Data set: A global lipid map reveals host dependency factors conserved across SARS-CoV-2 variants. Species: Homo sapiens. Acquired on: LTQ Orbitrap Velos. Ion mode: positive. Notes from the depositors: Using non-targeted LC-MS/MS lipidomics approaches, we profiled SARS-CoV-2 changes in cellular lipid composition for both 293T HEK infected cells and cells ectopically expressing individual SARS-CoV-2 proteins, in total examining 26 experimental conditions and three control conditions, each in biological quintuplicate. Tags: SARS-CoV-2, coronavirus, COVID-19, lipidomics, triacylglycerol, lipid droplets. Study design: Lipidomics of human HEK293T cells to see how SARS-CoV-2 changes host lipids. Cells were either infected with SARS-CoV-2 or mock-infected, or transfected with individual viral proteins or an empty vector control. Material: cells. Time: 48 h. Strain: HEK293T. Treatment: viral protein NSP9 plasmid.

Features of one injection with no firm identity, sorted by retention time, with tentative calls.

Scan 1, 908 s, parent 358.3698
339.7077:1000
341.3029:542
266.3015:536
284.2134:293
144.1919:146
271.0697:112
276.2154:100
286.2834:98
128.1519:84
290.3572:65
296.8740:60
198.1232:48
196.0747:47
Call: Ion formula probably C22H48NO2+.

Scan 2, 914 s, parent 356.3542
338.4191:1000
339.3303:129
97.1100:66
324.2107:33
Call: Ion formula C22H46NO2+; adduct and structure open. Some main peaks are unassigned, so the spectrum may be mixed.

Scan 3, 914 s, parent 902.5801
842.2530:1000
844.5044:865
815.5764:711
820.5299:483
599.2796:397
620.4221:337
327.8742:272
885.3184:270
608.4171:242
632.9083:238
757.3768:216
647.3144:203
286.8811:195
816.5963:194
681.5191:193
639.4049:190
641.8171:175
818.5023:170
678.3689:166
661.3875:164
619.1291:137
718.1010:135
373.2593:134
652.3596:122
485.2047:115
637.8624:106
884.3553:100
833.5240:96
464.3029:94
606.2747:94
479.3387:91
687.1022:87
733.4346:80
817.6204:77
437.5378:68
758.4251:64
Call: Ion formula probably C47H85NO13P+.

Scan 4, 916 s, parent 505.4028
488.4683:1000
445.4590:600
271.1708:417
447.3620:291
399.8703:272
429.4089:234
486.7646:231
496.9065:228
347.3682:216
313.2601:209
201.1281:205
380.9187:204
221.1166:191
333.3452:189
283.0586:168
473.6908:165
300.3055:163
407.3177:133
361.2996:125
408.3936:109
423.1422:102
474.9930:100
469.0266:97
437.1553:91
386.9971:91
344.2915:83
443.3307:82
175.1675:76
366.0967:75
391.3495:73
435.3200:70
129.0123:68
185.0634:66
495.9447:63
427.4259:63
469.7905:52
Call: Ion formula probably C30H53N2O4+. This scan alone may not settle the call. Some main peaks are unassigned, so the spectrum may be mixed.

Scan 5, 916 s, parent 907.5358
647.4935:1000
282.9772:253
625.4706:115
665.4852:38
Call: C47H81NaO13P+; most likely C47H81O13P as [M+Na]+. No structure assigned. Class: Glycerophospholipids. This scan alone may not settle the call.
Peak formulas, by exact mass: 647.4935 = C39H67O7+

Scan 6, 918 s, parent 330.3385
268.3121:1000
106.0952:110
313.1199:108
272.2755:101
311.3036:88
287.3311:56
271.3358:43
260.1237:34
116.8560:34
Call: Ion formula probably C20H44NO2+.

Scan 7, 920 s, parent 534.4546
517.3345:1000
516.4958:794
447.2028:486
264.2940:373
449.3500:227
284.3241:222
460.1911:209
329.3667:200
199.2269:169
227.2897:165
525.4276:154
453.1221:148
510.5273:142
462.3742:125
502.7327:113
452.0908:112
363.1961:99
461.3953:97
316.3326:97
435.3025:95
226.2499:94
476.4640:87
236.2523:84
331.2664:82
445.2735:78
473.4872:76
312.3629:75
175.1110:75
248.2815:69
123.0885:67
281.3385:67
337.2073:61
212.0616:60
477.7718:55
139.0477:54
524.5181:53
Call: Ion formula probably C33H60NO4+. This scan alone may not settle the call. Some main peaks are unassigned, so the spectrum may be mixed.

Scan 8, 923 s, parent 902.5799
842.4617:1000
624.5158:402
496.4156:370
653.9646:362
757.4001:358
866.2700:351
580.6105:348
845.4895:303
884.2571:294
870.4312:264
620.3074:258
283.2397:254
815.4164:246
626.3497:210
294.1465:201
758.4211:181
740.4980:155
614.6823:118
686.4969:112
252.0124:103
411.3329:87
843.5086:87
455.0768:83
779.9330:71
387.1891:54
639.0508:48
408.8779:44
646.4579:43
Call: Ion formula probably C47H85NO13P+. Some main peaks are unassigned, so the spectrum may be mixed.

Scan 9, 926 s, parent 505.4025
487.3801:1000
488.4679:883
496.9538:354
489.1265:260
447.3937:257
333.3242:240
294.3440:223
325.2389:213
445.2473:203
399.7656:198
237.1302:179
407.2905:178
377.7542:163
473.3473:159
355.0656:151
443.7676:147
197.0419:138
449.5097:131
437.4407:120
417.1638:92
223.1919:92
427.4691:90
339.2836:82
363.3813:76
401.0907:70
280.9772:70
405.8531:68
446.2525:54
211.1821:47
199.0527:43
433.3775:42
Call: Ion formula probably C30H53N2O4+. This scan alone may not settle the call. Some main peaks are unassigned, so the spectrum may be mixed.

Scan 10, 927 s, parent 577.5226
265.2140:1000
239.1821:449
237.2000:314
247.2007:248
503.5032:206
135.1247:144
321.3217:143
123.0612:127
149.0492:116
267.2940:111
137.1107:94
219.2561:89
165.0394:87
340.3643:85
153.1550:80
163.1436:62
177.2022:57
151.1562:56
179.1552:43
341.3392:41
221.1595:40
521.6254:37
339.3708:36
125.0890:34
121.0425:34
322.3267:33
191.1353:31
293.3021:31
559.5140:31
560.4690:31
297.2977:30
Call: Ion formula C37H69O4+; adduct and structure open. This scan alone may not settle the call. Some main peaks are unassigned, so the spectrum may be mixed.

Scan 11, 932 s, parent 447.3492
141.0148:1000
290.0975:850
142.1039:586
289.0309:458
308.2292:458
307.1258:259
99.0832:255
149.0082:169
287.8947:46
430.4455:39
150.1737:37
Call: Ion formula probably C28H47O4+. This scan alone may not settle the call. Some main peaks are unassigned, so the spectrum may be mixed.

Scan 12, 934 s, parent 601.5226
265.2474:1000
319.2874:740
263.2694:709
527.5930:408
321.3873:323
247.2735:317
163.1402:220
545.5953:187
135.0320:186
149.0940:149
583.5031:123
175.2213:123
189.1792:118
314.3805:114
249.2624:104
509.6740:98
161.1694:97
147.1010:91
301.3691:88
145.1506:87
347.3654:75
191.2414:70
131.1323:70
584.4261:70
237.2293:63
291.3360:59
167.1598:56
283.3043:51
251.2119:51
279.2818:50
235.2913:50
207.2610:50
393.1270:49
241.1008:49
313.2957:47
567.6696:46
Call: Ion formula C39H69O4+; adduct and structure open. This scan alone may not settle the call. Some main peaks are unassigned, so the spectrum may be mixed.

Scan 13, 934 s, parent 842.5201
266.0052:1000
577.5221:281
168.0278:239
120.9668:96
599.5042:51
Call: Ion formula probably C42H78NNaO12P+.
Peak formulas, by exact mass: 599.5042 = C37H68NaO4+ | 577.5221 = C37H69O4+ | 266.0052 = C5H10NNaO8P+ | 168.0278 = C5H7NNaO4+

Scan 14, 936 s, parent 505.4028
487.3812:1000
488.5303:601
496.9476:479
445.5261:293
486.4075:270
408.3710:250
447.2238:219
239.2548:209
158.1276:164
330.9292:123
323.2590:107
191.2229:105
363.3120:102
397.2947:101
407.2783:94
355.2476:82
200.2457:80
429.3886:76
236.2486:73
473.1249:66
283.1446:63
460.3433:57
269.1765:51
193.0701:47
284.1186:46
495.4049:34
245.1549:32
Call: Ion formula probably C30H53N2O4+. This scan alone may not settle the call. Some main peaks are unassigned, so the spectrum may be mixed.

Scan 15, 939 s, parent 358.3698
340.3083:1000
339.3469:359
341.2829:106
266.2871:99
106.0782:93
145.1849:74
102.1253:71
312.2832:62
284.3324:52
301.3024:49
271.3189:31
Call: Ion formula probably C22H48NO2+.
